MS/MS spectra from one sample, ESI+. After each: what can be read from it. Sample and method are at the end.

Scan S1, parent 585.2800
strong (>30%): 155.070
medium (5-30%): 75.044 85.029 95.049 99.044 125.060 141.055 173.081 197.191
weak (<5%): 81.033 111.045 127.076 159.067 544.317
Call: By mass alone: 173.081 C8H13O4+, 155.070 C8H11O3+, 141.055 C7H9O3+, 125.060 C7H9O2+, 99.044 C5H7O2+, 95.049 C6H7O+, 85.029 C4H5O2+, 75.044 C3H7O2+. Ranked ion formulas (unconfirmed): C31H41N2O9+ (84% of fragment height). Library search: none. Observed at 5.9 min.

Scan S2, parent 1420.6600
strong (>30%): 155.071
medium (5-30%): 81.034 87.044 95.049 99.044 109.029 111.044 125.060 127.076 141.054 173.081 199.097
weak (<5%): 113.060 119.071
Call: By mass alone: 173.081 C8H13O4+, 155.071 C8H11O3+, 127.076 C7H11O2+, 125.060 C7H9O2+, 111.044 C6H7O2+, 109.029 C6H5O2+, 99.044 C5H7O2+, 95.049 C6H7O+, 87.044 C4H7O2+, 81.034 C5H5O+. No formula scored well. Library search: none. Observed at 5.9 min.

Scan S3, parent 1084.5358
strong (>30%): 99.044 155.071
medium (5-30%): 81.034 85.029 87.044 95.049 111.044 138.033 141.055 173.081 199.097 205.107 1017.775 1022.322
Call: By mass alone: 155.071 C8H11O3+, 141.055 C7H9O3+, 111.044 C6H7O2+, 99.044 C5H7O2+, 95.049 C6H7O+, 87.044 C4H7O2+, 85.029 C4H5O2+, 81.034 C5H5O+. No formula scored well. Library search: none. Observed at 5.9 min.

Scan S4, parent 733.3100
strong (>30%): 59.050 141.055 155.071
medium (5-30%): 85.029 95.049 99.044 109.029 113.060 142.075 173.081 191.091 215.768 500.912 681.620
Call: By mass alone: 155.071 C8H11O3+, 141.055 C7H9O3+, 113.060 C6H9O2+, 109.029 C6H5O2+, 99.044 C5H7O2+, 95.049 C6H7O+, 85.029 C4H5O2+, 59.050 C3H7O+. Ranked ion formulas (unconfirmed): C41H46N2NaO9+ (78% of fragment height). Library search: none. Observed at 5.9 min.

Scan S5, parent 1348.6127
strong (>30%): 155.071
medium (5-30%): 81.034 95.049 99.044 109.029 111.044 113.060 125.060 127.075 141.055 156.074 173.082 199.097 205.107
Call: By mass alone: 155.071 C8H11O3+, 141.055 C7H9O3+, 127.075 C7H11O2+, 125.060 C7H9O2+, 113.060 C6H9O2+, 111.044 C6H7O2+, 109.029 C6H5O2+, 99.044 C5H7O2+, 95.049 C6H7O+, 81.034 C5H5O+. No formula scored well. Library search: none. Observed at 5.9 min.

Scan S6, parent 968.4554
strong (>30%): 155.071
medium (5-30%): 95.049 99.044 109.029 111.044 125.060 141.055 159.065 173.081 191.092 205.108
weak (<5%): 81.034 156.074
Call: By mass alone: 159.065 C7H11O4+, 155.071 C8H11O3+, 141.055 C7H9O3+, 125.060 C7H9O2+, 111.044 C6H7O2+, 109.029 C6H5O2+, 99.044 C5H7O2+, 95.049 C6H7O+. No formula scored well. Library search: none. Observed at 5.9 min.

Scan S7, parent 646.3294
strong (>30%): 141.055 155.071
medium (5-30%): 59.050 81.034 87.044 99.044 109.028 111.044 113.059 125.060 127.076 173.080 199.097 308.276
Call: Ion formula probably C27H52NO16+. Observed at 6.0 min.
Annotated peaks: m/z 59.050 C3H7O+; m/z 81.034 C5H5O+; m/z 87.044 C4H7O2+; m/z 99.044 C5H7O2+; m/z 109.028 C6H5O2+; m/z 111.044 C6H7O2+; m/z 113.059 C6H9O2+; m/z 125.060 C7H9O2+; m/z 127.076 C7H11O2+; m/z 141.055 C7H9O3+; m/z 155.071 C8H11O3+; m/z 173.080 C8H13O4+; m/z 199.097 C10H15O4+

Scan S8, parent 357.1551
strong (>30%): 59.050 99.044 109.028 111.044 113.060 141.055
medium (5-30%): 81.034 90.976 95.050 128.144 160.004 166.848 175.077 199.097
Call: By mass alone: 141.055 C7H9O3+, 128.144 C8H18N+, 113.060 C6H9O2+, 111.044 C6H7O2+, 109.028 C6H5O2+, 99.044 C5H7O2+, 95.050 C6H7O+, 81.034 C5H5O+, 59.050 C3H7O+. No formula scored well. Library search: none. Observed at 6.0 min.

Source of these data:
Source: Homo sapiens
Mass spectrometer: Q Exactive
Time: waking
Extract: 80% methanol
Material: saliva
Dataset: SEED - Saliva Dataset
Tags: saliva, human, SEED
